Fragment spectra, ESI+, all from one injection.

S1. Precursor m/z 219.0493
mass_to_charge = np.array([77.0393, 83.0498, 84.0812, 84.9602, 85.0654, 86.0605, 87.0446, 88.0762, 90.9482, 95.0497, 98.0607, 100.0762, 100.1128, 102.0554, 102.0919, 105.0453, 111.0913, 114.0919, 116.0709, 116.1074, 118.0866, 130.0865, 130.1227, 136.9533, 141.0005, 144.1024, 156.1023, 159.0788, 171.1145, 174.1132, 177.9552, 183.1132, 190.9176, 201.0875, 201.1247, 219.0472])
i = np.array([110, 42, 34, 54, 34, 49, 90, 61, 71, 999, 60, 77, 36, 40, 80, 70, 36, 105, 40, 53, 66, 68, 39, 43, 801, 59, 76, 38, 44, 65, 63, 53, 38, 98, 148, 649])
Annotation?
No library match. Formula: undetermined. Low-mass fragments fit 98.0607 C5H8NO+, 95.0497 C6H7O+, 87.0446 C4H7O2+. It comes off at 0.5 min.

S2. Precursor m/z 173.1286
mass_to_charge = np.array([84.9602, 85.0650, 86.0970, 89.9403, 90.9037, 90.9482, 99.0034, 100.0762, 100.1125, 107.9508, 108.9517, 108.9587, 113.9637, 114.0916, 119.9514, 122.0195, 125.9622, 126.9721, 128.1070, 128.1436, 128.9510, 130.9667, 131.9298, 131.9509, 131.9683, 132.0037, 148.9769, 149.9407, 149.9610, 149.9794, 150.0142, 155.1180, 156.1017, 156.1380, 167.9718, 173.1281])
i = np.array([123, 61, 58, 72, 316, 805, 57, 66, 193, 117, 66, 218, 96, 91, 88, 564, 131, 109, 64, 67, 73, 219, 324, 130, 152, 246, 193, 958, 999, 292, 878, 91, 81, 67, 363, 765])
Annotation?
Best ion formula, uncertain: C8H17N2O2+. This spectrum alone may not be enough to confirm it. Much of the strong signal is not assigned to this ion. It comes off at 0.5 min.

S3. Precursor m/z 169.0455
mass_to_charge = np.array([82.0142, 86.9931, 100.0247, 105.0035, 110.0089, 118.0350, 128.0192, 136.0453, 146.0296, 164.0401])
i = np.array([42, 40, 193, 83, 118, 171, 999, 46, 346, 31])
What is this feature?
Reads as magnesium adduct ion (MgC5H9N2O3+). It comes off at 0.5 min.

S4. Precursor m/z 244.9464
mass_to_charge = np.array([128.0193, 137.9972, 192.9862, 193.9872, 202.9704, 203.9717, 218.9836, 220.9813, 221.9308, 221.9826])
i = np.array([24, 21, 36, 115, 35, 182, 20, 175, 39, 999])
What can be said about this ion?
Reads as inorganic or metal-containing ion. It comes off at 0.5 min.

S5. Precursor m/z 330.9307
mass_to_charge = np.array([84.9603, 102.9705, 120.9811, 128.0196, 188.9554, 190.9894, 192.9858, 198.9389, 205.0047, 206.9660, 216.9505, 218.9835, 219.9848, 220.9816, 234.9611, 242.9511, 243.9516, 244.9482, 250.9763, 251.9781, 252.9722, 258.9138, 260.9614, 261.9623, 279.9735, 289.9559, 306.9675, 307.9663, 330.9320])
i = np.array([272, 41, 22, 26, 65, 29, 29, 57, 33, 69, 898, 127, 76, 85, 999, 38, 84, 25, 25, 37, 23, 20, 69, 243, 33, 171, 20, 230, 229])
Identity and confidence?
Reads as inorganic or metal-containing ion. It comes off at 0.5 min.

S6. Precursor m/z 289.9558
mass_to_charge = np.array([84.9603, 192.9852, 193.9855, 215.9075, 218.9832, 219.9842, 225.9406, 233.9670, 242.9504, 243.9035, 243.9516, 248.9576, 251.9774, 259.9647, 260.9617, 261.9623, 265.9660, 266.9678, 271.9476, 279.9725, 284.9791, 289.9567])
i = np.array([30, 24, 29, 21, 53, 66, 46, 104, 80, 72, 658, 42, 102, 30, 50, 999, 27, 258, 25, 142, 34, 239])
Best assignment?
Reads as inorganic or metal-containing ion. It comes off at 0.6 min.

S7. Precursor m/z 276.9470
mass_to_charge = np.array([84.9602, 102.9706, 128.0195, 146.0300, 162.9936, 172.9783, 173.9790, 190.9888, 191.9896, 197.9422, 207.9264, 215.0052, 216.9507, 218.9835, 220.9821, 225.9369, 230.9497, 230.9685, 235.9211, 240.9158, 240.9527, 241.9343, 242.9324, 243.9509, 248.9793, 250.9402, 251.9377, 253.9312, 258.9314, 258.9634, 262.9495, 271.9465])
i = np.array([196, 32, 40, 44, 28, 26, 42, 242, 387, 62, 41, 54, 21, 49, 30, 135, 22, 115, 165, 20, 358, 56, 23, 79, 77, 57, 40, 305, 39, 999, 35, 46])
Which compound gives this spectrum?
Reads as inorganic or metal-containing ion. It comes off at 0.6 min.

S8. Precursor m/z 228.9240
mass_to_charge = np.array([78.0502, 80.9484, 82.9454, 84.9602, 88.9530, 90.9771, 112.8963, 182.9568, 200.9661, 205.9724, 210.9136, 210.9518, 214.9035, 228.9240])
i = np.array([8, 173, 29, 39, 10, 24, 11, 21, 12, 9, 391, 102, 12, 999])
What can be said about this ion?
Reads as inorganic or metal-containing ion. It comes off at 0.7 min.

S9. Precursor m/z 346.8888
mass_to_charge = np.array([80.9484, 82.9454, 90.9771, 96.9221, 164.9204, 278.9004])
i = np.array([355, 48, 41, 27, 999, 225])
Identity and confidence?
Reads as inorganic or metal-containing ion. It comes off at 0.7 min.

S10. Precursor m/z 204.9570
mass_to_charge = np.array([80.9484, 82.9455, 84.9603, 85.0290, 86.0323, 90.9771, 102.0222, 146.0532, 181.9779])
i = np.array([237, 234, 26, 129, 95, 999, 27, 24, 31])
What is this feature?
Reads as inorganic or metal-containing ion. It comes off at 0.7 min.

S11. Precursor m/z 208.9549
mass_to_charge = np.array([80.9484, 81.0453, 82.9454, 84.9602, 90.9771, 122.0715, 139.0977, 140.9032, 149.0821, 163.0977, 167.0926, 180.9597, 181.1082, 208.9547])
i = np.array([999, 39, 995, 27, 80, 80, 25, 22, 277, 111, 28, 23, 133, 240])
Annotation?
Reads as inorganic or metal-containing ion. It comes off at 0.7 min.

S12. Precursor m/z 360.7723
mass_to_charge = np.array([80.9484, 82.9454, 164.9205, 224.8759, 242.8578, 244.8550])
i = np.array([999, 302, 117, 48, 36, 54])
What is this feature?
Reads as inorganic or metal-containing ion. It comes off at 0.7 min.

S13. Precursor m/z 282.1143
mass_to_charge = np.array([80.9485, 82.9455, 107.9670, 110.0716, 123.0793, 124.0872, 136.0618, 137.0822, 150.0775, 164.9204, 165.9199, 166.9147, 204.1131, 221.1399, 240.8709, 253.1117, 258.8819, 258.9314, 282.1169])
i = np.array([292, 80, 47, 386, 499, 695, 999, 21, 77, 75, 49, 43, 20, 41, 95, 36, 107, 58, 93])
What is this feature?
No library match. Formula: undetermined. Low-mass fragments fit 150.0775 C6H8N5+, 136.0618 C5H6N5+. Commonly read as 136.0618 (protonated adenine), though other structures fit. It comes off at 0.7 min.

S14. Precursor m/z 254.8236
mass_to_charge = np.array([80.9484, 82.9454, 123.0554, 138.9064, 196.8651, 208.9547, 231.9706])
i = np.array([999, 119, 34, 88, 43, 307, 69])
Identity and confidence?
Reads as inorganic or metal-containing ion. It comes off at 0.8 min.

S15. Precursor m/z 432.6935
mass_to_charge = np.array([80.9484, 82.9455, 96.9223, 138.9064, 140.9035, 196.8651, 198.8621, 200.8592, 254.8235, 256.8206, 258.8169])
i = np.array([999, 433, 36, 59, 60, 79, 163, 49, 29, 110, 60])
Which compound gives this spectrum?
Reads as inorganic or metal-containing ion. It comes off at 0.8 min.

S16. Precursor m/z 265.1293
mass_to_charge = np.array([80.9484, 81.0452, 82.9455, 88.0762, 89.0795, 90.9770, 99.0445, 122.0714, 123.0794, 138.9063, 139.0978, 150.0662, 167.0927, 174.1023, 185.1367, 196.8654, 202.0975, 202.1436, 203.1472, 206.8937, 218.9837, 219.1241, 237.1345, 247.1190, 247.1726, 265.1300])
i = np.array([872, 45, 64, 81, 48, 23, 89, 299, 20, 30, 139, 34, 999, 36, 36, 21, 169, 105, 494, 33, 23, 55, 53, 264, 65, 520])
ann = ["", "C4H5N2+", "", "C4H10NO+", "", "", "C5H7O2+", "C6H8N3+", "", "", "C6H11N4+", "", "C7H11N4O+ (loss of C5H6O2)", "", "", "", "C11H12N3O+ (loss of CH5NO2)", "", "", "", "", "C11H15N4O+ (loss of CH2O2)", "C11H17N4O2+ (loss of CO)", "C12H15N4O2+ (loss of H2O)", "", "C12H17N4O3+ precursor"]
Identity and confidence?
C12H17N4O3+; most likely C12H16N4O3 as [M+H]+. No structure assigned. It comes off at 0.8 min.

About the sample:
Source given for the study: environmental samples
Acquired on: Q Exactive
Method: positive mode
Project: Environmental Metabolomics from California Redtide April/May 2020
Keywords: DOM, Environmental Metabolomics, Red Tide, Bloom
